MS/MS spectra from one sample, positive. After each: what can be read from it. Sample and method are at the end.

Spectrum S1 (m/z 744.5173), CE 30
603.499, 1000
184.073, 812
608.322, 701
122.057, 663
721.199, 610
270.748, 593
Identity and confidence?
Ion formula probably C40H75NO9P+. (p = 0.75). It comes off at 460 s.
Fragment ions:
  184.073: C5H15NO4P+
  603.499: C38H67O5+ (C2H8NO4P lost)

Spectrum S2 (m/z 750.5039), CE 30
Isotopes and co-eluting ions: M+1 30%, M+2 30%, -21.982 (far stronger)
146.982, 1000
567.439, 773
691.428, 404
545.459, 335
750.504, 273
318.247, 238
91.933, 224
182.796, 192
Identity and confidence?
Ion C40H74NNaO8P+, likely [M+Na]+ of C40H74NO8P; structure open. (p = 0.75). It comes off at 460 s.
Fragment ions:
  146.982: C2H5NaO4P+
  545.459: C38H59NO+•
  567.439: C37H59O4+ (C3H15NNaO4P lost)
  691.428: C37H65NaO8P+ (C3H9N lost)
  750.504: precursor

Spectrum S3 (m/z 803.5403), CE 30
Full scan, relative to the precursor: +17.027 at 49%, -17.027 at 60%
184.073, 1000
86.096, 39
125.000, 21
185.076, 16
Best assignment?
Ion formula probably C44H78NNaO8P+. What was isolated is the M+1 isotope of that ion. (p = 0.70). It comes off at 460 s.

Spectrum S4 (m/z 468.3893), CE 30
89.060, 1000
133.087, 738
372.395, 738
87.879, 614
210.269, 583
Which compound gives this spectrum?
Ion formula probably C24H54NO7+. This scan alone may not settle the call. Much of the strong signal is not assigned to this ion. It comes off at 460 s.

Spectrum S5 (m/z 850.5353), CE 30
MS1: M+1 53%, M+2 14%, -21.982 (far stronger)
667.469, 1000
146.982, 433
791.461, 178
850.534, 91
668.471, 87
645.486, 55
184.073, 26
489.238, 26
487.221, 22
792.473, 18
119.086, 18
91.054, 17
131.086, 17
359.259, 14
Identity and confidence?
Ion C48H78NNaO8P+, likely [M+Na]+ of C48H78NO8P; structure open. (p = 0.87). It comes off at 460 s.
Fragment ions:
  146.982: C2H5NaO4P+
  645.486: C43H65O4+
  791.461: C45H69NaO8P+ (C3H9N lost)
  850.534: precursor

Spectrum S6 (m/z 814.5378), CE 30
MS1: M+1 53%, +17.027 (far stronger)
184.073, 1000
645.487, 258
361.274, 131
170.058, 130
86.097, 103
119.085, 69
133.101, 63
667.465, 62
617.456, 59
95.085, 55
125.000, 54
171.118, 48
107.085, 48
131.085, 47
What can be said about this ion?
Ion formula probably C47H77NO8P+. (p = 0.67). It comes off at 460 s.
Fragment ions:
  86.097: C5H12N+
  95.085: C7H11+
  107.085: C8H11+
  119.085: C9H11+
  125.000: C2H6O4P+
  131.085: C10H11+
  133.101: C10H13+
  170.058: C4H13NO4P+
  184.073: C5H15NO4P+
  617.456: C41H61O4+ (C6H16NO4P lost)
  645.487: C43H65O4+ (C4H12NO4P lost)

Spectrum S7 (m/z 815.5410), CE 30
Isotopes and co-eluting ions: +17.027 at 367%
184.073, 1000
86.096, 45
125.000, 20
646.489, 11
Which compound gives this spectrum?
Likely the lipid PE 42:9 (C47H76NO8P, [M+H]+). What was isolated is the M+1 isotope of that ion. (p = 0.86). It comes off at 460 s.

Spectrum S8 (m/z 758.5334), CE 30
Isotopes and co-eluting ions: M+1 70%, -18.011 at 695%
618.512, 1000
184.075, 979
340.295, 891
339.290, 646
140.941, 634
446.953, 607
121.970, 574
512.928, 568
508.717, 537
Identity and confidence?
Ion formula probably C41H77NO9P+. This scan alone may not settle the call. It comes off at 461 s.

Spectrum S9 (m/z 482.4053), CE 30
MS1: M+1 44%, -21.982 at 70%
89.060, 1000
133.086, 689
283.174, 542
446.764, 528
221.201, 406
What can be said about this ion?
Ion C25H56NO7+, likely [M+NH4]+ of C25H52O7; structure open. Likely class: Organooxygen compounds. This scan alone may not settle the call. (p = 0.92). It comes off at 461 s.
Fragment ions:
  283.174: C12H27O7+ (C13H29N lost)
Candidates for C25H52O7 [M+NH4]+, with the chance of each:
  CCCCCCCCCCCCCOCCOCCOCCOCCOCCOCCO: 0.30
  CCCCCCCCCCCC(C)OCCOCCOCCOCCOCCOCCO (in silico): 0.04
  CC(C)CCCCCCCCCCOCCOCCOCCOCCOCCOCCO: 0.03
  not listed: 0.63

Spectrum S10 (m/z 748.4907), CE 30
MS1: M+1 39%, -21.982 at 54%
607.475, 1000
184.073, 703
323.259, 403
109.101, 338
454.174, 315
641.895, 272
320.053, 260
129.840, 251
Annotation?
Composition C42H71NO8P+; not identified further. Likely class: Glycerophospholipids. (p = 0.99). It comes off at 461 s.
Fragment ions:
  109.101: C8H13+
  184.073: C5H15NO4P+
  320.053: C11H15NO8P+
  323.259: C23H33N+•
  454.174: C22H31O8P+•

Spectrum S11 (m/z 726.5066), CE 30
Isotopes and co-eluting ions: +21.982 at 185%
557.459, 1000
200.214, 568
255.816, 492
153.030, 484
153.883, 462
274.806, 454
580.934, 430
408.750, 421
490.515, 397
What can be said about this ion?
Ion formula probably C40H73NO8P+. It comes off at 461 s.

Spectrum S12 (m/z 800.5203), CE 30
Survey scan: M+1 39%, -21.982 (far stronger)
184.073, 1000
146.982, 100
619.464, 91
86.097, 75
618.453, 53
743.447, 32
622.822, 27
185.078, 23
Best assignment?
Composition C44H76NNaO8P+; not identified further. Likely class: Glycerophospholipids. This scan alone may not settle the call. (p = 0.96). It comes off at 461 s.
Fragment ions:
  86.097: C5H12N+
  146.982: C2H5NaO4P+

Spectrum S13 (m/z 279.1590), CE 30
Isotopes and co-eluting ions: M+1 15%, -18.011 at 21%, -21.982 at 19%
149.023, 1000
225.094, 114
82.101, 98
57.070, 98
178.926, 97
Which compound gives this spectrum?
Ion C16H23O4+, likely [M+H]+ of C16H22O4; structure open. Likely class: Benzene and substituted derivatives. (p = 0.75). It comes off at 462 s.
Fragment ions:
  57.070: C4H9+
  149.023: C8H5O3+ (C8H18O lost)
Candidates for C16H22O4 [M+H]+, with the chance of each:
  Dibutyl phthalate, CCCCOC(=O)c1ccccc1C(=O)OCCCC: 0.26
  Diisobutyl phthalate, CC(C)COC(=O)c1ccccc1C(=O)OCC(C)C: 0.19
  Octyl hydrogen phthalate, CCCCCCCCOC(=O)c1ccccc1C(=O)O: 0.03
  not listed: 0.52

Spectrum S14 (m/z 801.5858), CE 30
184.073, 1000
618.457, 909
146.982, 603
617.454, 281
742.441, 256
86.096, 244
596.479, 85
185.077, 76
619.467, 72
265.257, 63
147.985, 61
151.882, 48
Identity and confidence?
Ion formula probably C44H83NO9P+. What was isolated is the M+1 isotope of that ion. The spectrum may be mixed. It comes off at 462 s.

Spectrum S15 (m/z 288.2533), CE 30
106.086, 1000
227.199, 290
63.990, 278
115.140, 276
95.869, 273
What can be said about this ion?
[M+H]+ of C16H33NO3; a weak lead is Lauryl diethanolamide, CCCCCCCCCCCC(=O)N(CCO)CCO or something close to it. (p = 0.67) The spectrum may be mixed. It comes off at 462 s.
Fragment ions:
  106.086: C4H12NO2+ (C12H22O lost)
  227.199: C14H27O2+ (C2H7NO lost)
Candidates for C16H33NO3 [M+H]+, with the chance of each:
  Lauryl diethanolamide, CCCCCCCCCCCC(=O)N(CCO)CCO: 0.32
  not listed: 0.68

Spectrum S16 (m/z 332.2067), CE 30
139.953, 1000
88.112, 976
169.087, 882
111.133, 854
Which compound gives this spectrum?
Ion formula probably C16H30NO6+. This scan alone may not settle the call. The spectrum may be mixed. It comes off at 463 s.

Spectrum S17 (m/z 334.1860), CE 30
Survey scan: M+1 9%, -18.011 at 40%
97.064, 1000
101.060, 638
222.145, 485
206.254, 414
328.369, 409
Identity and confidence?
Ion formula probably C15H28NO7+. This scan alone may not settle the call. (p = 0.75). It comes off at 463 s.
Fragment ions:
  97.064: C6H9O+
  101.060: C5H9O2+

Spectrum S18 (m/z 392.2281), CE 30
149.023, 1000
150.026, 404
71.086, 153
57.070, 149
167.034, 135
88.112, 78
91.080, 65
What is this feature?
Ion formula probably C18H34NO8+. The call may need more than this one scan. (p = 0.73) The spectrum may be mixed. It comes off at 464 s.
Fragment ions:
  57.070: C4H9+
  71.086: C5H11+
  149.023: C8H5O3+
  167.034: C8H7O4+

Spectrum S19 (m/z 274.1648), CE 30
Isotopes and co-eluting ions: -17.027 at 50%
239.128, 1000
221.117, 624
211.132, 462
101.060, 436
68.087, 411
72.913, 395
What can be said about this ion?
Ion formula probably C13H24NO5+. (p = 0.81). It comes off at 464 s.
Fragment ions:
  101.060: C5H9O2+ (C8H15NO3 lost)
  211.132: C12H19O3+ (CH5NO2 lost)
  221.117: C13H17O3+ (2 H2O + NH3 lost)
  239.128: C13H19O4+ (H2O + NH3 lost)

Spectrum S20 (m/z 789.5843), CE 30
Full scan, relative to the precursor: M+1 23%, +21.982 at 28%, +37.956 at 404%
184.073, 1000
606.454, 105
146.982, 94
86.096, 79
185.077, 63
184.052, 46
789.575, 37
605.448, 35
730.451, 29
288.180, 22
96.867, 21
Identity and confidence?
Tentatively the lipid PS O-37:2 (C43H82NO9P, [M+H]+). What was isolated is the M+1 isotope of that ion. (p = 0.66). It comes off at 464 s.

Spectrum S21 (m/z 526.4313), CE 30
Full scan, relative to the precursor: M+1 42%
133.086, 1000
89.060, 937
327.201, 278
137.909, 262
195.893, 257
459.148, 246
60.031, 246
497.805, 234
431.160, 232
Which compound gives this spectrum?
Ion C27H60NO8+, likely [M+NH4]+ of C27H56O8; structure open. This scan alone may not settle the call. (p = 0.83). It comes off at 464 s.
Fragment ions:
  327.201: C14H31O8+ (C13H29N lost)
Candidates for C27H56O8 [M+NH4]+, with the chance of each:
  CCCCCCCCCCCCCOCCOCCOCCOCCOCCOCCOCCO: 0.21
  CCCCCCCCCCCC(C)OCCOCCOCCOCCOCCOCCOCCO (in silico): 0.05
  not listed: 0.74

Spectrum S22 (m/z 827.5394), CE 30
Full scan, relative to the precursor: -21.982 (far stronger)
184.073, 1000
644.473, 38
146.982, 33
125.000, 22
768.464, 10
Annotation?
Composition C46H78NNaO8P+; not identified further. Likely class: Glycerophospholipids. What was isolated is the M+1 isotope of that ion. (p = 0.96). It comes off at 465 s.

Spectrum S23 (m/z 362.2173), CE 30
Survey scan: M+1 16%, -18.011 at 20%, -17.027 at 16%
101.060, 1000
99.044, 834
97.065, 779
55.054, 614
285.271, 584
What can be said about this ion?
Ion formula probably C17H32NO7+. (p = 0.55). It comes off at 465 s.
Fragment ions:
  55.054: C4H7+
  97.065: C6H9O+
  99.044: C5H7O2+
  101.060: C5H9O2+
Candidates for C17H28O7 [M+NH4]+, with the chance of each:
  [6-oxo-6-(2-prop-2-enoyloxyethoxy)hexyl] 6-hydroxyhexanoate, C=CC(=O)OCCOC(=O)CCCCCOC(=O)CCCCCO: 0.34
  not listed: 0.66

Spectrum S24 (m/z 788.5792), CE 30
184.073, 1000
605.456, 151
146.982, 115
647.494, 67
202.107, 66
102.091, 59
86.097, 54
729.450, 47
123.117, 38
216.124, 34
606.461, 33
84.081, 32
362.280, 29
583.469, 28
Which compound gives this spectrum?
Tentatively the lipid PS O-37:2 (C43H82NO9P, [M+H]+). This scan alone may not settle the call. (p = 0.66) The spectrum may be mixed. It comes off at 465 s.
Fragment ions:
  86.097: C5H12N+
  102.091: C5H12NO+
  184.073: C5H15NO4P+
  202.107: C9H16NO4+

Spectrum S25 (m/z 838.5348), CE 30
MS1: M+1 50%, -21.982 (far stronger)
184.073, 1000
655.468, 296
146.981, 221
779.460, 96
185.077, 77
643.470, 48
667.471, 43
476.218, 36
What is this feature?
Ion formula probably C44H82KNO9P+. This ion alone may not settle the call. (p = 0.71). It comes off at 465 s.
Fragment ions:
  779.460: C41H73KO9P+ (C3H9N lost)

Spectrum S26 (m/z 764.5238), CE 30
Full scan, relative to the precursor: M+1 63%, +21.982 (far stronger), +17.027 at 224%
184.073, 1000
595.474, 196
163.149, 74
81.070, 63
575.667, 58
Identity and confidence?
Composition C43H75NO8P+; not identified further. This scan alone may not settle the call. (p = 0.94). It comes off at 465 s.
Fragment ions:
  81.070: C6H9+
  163.149: C12H19+
  184.073: C5H15NO4P+
  595.474: C42H61NO+•

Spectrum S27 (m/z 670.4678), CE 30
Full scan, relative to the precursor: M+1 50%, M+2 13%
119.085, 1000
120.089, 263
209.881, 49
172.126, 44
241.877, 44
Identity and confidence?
Ion formula probably C40H64NO7+. This scan alone may not settle the call. (p = 0.75). It comes off at 465 s.
Fragment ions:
  119.085: C9H11+

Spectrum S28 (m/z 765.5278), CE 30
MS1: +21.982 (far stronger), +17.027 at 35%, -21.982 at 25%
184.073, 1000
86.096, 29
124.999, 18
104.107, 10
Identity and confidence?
[M+H]+ of C43H74NO8P; a weak lead is CCC=CCC=CCC=CCCCCCCCC(=O)OC(COC(=O)CCCCC=CCC=CCC=CCCCCC)COP(=O)(O)OCCN(C)C or something close to it. What was isolated is the M+1 isotope of that ion. (p = 0.51). It comes off at 466 s.

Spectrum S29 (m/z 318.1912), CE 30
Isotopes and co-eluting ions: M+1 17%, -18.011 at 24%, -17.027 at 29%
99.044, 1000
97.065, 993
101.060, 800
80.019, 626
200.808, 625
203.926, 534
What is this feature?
Composition C15H28NO6+; not identified further. This scan alone may not settle the call. (p = 0.91). It comes off at 466 s.
Fragment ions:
  97.065: C6H9O+
  99.044: C5H7O2+
  101.060: C5H9O2+

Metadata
Organism: Caenorhabditis elegans
Instrument: Thermo Orbitrap ID-X Tribrid
This injection: time: day 1 adult; medium: NGM plates with OP50, 51 mM NaCl; genotype: wild type; material: whole worms (day 1 adults); method: positive mode lipidomics, C18; sample source: C.Elegans tissue
Study: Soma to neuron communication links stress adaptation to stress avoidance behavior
